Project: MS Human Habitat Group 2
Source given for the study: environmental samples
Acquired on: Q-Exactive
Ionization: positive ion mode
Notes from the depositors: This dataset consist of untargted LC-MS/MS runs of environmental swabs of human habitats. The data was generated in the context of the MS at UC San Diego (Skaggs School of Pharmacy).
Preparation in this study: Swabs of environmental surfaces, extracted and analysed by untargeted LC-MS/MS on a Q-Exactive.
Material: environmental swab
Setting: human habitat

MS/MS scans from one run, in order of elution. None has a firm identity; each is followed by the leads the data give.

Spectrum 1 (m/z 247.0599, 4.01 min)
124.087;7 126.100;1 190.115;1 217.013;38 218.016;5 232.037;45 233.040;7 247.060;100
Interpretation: Likely Isopimpinellin, COc1c2ccoc2c(OC)c2oc(=O)ccc12 (C13H10O5, [M+H]+). Likely class: Coumarins and derivatives.
Assigned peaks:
  m/z 232.037 C12H8O5+•
  m/z 247.060 C13H11O5+ (precursor)
Candidates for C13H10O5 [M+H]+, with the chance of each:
  Isopimpinellin, COc1c2ccoc2c(OC)c2oc(=O)ccc12 73%
  3,4-dimethoxyfuro[3,2-g]chromen-7-one, COc1coc2cc3oc(=O)ccc3c(OC)c12 3%
  4,9-dimethoxyfuro[3,2-g]chromen-5-one, COc1c2occc2c(OC)c2c(=O)ccoc12 3%
  other 21%

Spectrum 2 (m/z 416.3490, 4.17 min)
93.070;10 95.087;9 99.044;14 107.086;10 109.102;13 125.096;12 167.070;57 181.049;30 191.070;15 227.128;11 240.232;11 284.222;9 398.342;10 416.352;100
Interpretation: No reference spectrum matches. No confident formula. Small ions: 125.096 C8H13O+, 109.102 C8H13+, 107.086 C8H11+, 99.044 C5H7O2+, 93.070 C7H9+.

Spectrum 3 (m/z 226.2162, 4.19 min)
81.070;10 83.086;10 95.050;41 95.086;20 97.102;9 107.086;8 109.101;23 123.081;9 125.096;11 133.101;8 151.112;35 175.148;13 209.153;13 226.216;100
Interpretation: Tentative composition C14H28NO+. May be an in-source fragment.
Assigned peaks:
  m/z 81.070 C6H9+ (loss of C8H19NO)
  m/z 83.086 C6H11+ (loss of C8H17NO)
  m/z 95.050 C6H7O+ (loss of C8H21N)
  m/z 95.086 C7H11+ (loss of C7H17NO)
  m/z 97.102 C7H13+ (loss of C7H15NO)
  m/z 107.086 C8H11+ (loss of C6H17NO)
  m/z 109.101 C8H13+ (loss of C6H15NO)
  m/z 123.081 C8H11O+ (loss of C6H17N)
  m/z 125.096 C8H13O+ (loss of C6H15N)
  m/z 226.216 C14H28NO+ (precursor)

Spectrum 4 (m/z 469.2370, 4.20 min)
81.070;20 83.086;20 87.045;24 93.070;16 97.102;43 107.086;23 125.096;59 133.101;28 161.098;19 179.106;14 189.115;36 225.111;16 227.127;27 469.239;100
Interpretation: Tentative composition C22H38NaO9+.
Assigned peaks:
  m/z 81.070 C6H9+
  m/z 83.086 C6H11+
  m/z 87.045 C4H7O2+
  m/z 93.070 C7H9+
  m/z 97.102 C7H13+
  m/z 107.086 C8H11+
  m/z 125.096 C8H13O+
  m/z 133.101 C10H13+
  m/z 179.106 C11H15O2+
  m/z 225.111 C10H18NaO4+
  m/z 227.127 C12H19O4+
  m/z 469.239 C22H38NaO9+ (precursor)

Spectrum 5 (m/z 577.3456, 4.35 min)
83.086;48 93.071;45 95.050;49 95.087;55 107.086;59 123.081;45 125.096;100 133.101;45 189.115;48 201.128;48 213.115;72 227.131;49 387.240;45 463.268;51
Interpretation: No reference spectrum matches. No confident formula. Small ions: 133.101 C10H13+, 125.096 C8H13O+, 123.081 C8H11O+, 107.086 C8H11+, 95.050 C6H7O+, 83.086 C6H11+.

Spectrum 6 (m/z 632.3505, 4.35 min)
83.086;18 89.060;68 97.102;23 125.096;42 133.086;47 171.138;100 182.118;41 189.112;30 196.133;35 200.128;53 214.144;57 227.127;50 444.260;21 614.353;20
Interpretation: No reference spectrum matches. No confident formula. Small ions: 133.086 C6H13O3+, 125.096 C8H13O+, 97.102 C7H13+, 89.060 C4H9O2+, 83.086 C6H11+. Commonly read as 133.086 (polyethylene glycol unit), 89.060 (polyethylene glycol unit), though other structures fit.

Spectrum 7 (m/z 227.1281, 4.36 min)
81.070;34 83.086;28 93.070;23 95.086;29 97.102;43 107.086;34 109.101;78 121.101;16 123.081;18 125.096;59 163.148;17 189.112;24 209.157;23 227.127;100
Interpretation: Ion C12H19O4+, likely [M+H]+ of C12H18O4; structure open.
Assigned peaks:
  m/z 81.070 C6H9+ (loss of C6H10O4)
  m/z 83.086 C6H11+ (loss of C6H8O4)
  m/z 93.070 C7H9+ (loss of C5H10O4)
  m/z 95.086 C7H11+ (loss of C5H8O4)
  m/z 97.102 C7H13+ (loss of C5H6O4)
  m/z 107.086 C8H11+ (loss of C4H8O4)
  m/z 109.101 C8H13+ (loss of C4H6O4)
  m/z 121.101 C9H13+ (loss of C3H6O4)
  m/z 123.081 C8H11O+ (loss of C4H8O3)
  m/z 125.096 C8H13O+ (loss of C4H6O3)
  m/z 189.112 C9H17O4+ (loss of C3H2)
  m/z 227.127 C12H19O4+ (precursor)
Candidates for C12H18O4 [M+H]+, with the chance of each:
  C#CCOC(=O)CCCCCCCC(=O)O (in silico) 9%
  bis(prop-2-enyl) hexanedioate, C=CCOC(=O)CCCCC(=O)OCC=C 7%
  other 84%

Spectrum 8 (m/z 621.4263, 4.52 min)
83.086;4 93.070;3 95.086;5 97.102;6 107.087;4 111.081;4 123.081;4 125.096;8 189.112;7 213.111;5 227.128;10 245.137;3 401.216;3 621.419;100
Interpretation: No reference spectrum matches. No confident formula. Small ions: 125.096 C8H13O+, 123.081 C8H11O+, 111.081 C7H11O+, 97.102 C7H13+, 95.086 C7H11+, 93.070 C7H9+, 83.086 C6H11+.

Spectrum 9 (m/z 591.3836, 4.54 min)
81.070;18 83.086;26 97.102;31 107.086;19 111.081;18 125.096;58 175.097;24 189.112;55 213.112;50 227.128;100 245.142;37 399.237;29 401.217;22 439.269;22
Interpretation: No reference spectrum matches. No confident formula. Small ions: 125.096 C8H13O+, 111.081 C7H11O+, 107.086 C8H11+, 97.102 C7H13+, 83.086 C6H11+, 81.070 C6H9+.

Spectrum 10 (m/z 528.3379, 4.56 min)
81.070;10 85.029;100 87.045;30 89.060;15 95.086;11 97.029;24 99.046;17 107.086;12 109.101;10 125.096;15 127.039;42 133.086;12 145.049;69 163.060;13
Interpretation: Tentatively CCCCCCCCCCCCOC1OC(CO)C(OC2OC(CO)C(O)C(O)C2O)C(O)C1O or a related isomer (C24H46O11, [M+NH4]+).
Assigned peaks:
  m/z 81.070 C6H9+
  m/z 85.029 C4H5O2+
  m/z 87.045 C4H7O2+
  m/z 89.060 C4H9O2+
  m/z 95.086 C7H11+
  m/z 97.029 C5H5O2+
  m/z 107.086 C8H11+
  m/z 109.101 C8H13+
  m/z 125.096 C8H13O+
  m/z 127.039 C6H7O3+
  m/z 133.086 C6H13O3+
  m/z 145.049 C6H9O4+
  m/z 163.060 C6H11O5+
Candidates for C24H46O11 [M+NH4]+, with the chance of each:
  CCCCCCCCCCCCOC1OC(COC2OC(CO)C(O)C(O)C2O)C(O)C(O)C1O 6%
  CCCCCCCCCCCCOC1OC(CO)C(OC2OC(CO)C(O)C(O)C2O)C(O)C1O 4%
  other 90%

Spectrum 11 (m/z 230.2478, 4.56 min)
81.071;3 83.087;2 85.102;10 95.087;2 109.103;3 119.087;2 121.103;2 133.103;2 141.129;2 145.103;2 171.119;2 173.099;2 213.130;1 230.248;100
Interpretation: Tentative composition C14H32NO+.

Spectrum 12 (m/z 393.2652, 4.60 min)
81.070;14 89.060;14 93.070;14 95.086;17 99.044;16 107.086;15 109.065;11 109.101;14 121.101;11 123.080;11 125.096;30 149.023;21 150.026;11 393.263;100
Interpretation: Tentative composition C23H37O5+. This scan alone may not settle the call.
Assigned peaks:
  m/z 81.070 C6H9+
  m/z 93.070 C7H9+
  m/z 95.086 C7H11+
  m/z 99.044 C5H7O2+
  m/z 107.086 C8H11+
  m/z 109.065 C7H9O+
  m/z 109.101 C8H13+
  m/z 121.101 C9H13+
  m/z 123.080 C8H11O+
  m/z 125.096 C8H13O+
  m/z 149.023 C8H5O3+
  m/z 393.263 C23H37O5+ (precursor)

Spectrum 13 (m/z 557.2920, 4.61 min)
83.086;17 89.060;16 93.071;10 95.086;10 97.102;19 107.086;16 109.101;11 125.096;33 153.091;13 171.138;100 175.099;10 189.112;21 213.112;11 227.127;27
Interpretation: Tentative composition C28H45O11+. This ion alone may not settle the call.
Assigned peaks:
  m/z 83.086 C6H11+
  m/z 89.060 C4H9O2+
  m/z 95.086 C7H11+
  m/z 97.102 C7H13+
  m/z 107.086 C8H11+
  m/z 109.101 C8H13+
  m/z 125.096 C8H13O+
  m/z 153.091 C9H13O2+
  m/z 171.138 C10H19O2+
  m/z 189.112 C9H17O4+
  m/z 213.112 C11H17O4+
  m/z 227.127 C12H19O4+

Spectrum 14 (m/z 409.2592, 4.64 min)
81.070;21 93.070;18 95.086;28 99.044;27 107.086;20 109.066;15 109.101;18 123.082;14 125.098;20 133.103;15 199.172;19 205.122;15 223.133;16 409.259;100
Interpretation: Tentative composition C23H37O6+. The call may need more than this one scan.
Assigned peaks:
  m/z 81.070 C6H9+
  m/z 93.070 C7H9+
  m/z 95.086 C7H11+
  m/z 99.044 C5H7O2+
  m/z 107.086 C8H11+
  m/z 109.101 C8H13+
  m/z 205.122 C13H17O2+
  m/z 223.133 C13H19O3+ (loss of C10H18O3)
  m/z 409.259 C23H37O6+ (precursor)

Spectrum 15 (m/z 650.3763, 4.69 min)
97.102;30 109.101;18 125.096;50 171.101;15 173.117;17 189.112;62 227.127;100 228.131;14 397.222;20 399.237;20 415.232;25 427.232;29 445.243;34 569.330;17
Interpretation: Tentative composition C31H56NO13+.
Assigned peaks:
  m/z 97.102 C7H13+
  m/z 109.101 C8H13+
  m/z 125.096 C8H13O+
  m/z 171.101 C9H15O3+
  m/z 173.117 C9H17O3+
  m/z 189.112 C9H17O4+
  m/z 227.127 C12H19O4+
  m/z 397.222 C21H33O7+
  m/z 399.237 C21H35O7+
  m/z 415.232 C21H35O8+
  m/z 427.232 C22H35O8+
  m/z 445.243 C22H37O9+
  m/z 569.330 C30H49O10+ (loss of CH7NO3)
